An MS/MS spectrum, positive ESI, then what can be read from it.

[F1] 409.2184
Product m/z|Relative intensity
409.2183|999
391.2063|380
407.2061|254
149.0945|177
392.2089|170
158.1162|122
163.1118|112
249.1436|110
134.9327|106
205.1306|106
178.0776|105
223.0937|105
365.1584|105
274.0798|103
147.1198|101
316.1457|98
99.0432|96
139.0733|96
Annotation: Neutral losses: H2O to 391.2063. Retention 204 s.

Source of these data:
Study organism: Homo sapiens
Mass spectrometer: maXis
Study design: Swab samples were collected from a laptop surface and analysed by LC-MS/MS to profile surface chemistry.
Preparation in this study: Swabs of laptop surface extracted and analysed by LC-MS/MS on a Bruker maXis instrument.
This injection: material: laptop surface swab; setting: laptop surface
Dataset: laptop v3
Accession: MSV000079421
